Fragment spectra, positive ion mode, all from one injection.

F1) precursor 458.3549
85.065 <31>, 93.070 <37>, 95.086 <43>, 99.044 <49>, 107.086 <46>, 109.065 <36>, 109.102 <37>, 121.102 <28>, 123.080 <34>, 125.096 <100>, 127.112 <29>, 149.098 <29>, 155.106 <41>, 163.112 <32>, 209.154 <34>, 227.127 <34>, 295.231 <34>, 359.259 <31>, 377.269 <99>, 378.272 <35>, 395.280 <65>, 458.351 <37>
Small ions: 163.112 C11H15O+, 127.112 C8H15O+, 121.102 C9H13+, 109.102 C8H13+, 109.065 C7H9O+, 107.086 C8H11+, 99.044 C5H7O2+, 95.086 C7H11+, 93.070 C7H9+, 85.065 C5H9O+. Formula: undetermined. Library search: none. Retention 255 s.

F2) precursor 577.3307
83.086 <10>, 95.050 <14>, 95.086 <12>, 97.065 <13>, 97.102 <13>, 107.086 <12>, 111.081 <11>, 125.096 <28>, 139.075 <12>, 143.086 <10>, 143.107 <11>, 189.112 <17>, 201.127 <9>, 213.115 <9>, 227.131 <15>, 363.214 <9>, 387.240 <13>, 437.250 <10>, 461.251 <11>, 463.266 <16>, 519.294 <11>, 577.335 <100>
Small ions: 143.107 C8H15O2+, 143.086 C11H11+, 111.081 C7H11O+, 107.086 C8H11+, 97.102 C7H13+, 97.065 C6H9O+, 95.086 C7H11+, 95.050 C6H7O+, 83.086 C6H11+. Formula: undetermined. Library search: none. Retention 255 s.

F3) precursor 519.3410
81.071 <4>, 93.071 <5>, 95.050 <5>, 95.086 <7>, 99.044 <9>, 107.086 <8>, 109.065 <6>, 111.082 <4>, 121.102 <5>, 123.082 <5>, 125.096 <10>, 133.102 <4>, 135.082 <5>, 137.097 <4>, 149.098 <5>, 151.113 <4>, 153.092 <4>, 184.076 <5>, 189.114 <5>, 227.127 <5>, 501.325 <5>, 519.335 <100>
Small ions: 109.065 C7H9O+, 107.086 C8H11+, 99.044 C5H7O2+, 95.086 C7H11+, 95.050 C6H7O+. Formula: undetermined. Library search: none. Retention 256 s.

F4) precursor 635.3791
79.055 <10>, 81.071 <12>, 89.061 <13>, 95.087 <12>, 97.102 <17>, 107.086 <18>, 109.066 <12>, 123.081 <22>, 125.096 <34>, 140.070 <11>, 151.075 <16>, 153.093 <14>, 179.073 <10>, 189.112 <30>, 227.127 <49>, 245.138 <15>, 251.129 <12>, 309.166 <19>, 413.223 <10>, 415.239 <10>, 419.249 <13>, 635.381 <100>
Small ions: 107.086 C8H11+, 97.102 C7H13+. Formula: undetermined. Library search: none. Retention 256 s.

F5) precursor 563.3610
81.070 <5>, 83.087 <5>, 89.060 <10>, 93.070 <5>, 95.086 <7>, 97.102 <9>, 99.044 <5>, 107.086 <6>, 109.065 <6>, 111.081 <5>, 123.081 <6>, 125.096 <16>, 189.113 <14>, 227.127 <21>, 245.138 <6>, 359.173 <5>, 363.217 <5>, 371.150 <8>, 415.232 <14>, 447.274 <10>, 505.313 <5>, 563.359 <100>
Small ions: 111.081 C7H11O+, 109.065 C7H9O+, 107.086 C8H11+, 99.044 C5H7O2+, 97.102 C7H13+, 95.086 C7H11+, 93.070 C7H9+, 89.060 C4H9O2+, 81.070 C6H9+. Formula: undetermined. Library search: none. Retention 259 s.

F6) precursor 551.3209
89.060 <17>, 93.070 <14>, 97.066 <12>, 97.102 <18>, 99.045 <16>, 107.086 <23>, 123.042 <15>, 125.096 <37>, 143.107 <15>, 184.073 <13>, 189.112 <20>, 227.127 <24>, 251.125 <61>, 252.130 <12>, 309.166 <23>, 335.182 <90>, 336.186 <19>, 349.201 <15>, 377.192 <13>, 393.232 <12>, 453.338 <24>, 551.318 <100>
Small ions: 143.107 C8H15O2+, 107.086 C8H11+, 99.045 C5H7O2+, 97.102 C7H13+, 93.070 C7H9+, 89.060 C4H9O2+. Formula: undetermined. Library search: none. Retention 259 s.

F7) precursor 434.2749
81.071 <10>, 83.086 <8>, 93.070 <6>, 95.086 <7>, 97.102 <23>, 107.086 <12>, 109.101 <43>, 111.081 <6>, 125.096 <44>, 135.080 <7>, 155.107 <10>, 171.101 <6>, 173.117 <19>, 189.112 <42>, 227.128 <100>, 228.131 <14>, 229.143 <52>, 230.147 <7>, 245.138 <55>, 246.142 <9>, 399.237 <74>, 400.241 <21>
Likely formula C21H36O8 ([M+NH4]+, ion C21H40NO8+). Retention 260 s.
Assigned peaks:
  m/z 399.237 C21H35O7+ (loss of H2O + NH3)
  m/z 245.138 C12H21O5+
  m/z 229.143 C12H21O4+
  m/z 227.128 C12H19O4+
  m/z 189.112 C9H17O4+
  m/z 173.117 C9H17O3+
  m/z 171.101 C9H15O3+
  m/z 155.107 C9H15O2+
  m/z 111.081 C7H11O+
  m/z 109.101 C8H13+
  m/z 107.086 C8H11+
  m/z 97.102 C7H13+
  m/z 95.086 C7H11+
  m/z 93.070 C7H9+
  m/z 83.086 C6H11+
  m/z 81.071 C6H9+

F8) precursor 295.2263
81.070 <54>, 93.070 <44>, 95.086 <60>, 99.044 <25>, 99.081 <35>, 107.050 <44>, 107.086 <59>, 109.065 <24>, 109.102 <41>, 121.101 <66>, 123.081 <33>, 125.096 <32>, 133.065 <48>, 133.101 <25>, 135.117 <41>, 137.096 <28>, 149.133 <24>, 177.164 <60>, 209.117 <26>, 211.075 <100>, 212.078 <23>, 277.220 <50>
Likely formula C18H30O3 ([M+H]+, ion C18H31O3+). Retention 260 s.
Assigned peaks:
  m/z 209.117 C12H17O3+ (loss of C6H14)
  m/z 177.164 C13H21+
  m/z 149.133 C11H17+
  m/z 137.096 C9H13O+
  m/z 135.117 C10H15+
  m/z 133.101 C10H13+
  m/z 133.065 C9H9O+
  m/z 121.101 C9H13+
  m/z 109.102 C8H13+
  m/z 109.065 C7H9O+
  m/z 107.086 C8H11+
  m/z 107.050 C7H7O+
  m/z 99.081 C6H11O+
  m/z 99.044 C5H7O2+
  m/z 95.086 C7H11+
  m/z 93.070 C7H9+
  m/z 81.070 C6H9+

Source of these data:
Listed for the study as a whole: Homo sapiens, environmental samples
Acquired on: Orbitrap (Q-Exactive)
Study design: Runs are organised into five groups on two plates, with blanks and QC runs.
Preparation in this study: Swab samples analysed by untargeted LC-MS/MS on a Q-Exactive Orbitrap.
Material: swab
